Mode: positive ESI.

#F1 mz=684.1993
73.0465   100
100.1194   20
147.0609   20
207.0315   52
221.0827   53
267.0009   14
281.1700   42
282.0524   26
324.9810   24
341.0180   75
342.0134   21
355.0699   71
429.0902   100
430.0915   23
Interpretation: Likely siloxane background ion. This scan alone may not settle the call. tR 17.4 min.

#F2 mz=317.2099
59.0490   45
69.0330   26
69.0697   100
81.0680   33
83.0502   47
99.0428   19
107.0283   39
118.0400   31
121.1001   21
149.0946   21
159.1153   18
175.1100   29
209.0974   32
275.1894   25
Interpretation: Composition C20H29O3+; not identified further. tR 17.6 min.

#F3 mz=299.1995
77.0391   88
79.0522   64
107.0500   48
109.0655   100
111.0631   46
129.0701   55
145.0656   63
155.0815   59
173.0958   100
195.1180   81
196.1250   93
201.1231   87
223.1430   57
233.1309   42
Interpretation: Composition C20H27O2+; not identified further. tR 17.5 min.

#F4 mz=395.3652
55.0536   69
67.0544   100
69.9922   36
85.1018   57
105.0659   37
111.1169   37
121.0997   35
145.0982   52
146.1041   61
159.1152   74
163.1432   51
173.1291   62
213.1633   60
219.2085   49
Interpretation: Composition C29H47+; not identified further. tR 18.9 min.

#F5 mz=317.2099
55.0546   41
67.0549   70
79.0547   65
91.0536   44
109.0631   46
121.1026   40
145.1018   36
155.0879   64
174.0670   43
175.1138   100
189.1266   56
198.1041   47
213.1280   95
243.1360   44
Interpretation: Composition C20H29O3+; not identified further. tR 17.0 min.

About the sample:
Sample origin: Sandwithia guyanensis
MS platform: 6520 Quadrupole Time-of-Flight LC/MS
Preparation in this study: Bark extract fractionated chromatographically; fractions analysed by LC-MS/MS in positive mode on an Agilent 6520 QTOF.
Material: bark
Fraction: F9
Dataset: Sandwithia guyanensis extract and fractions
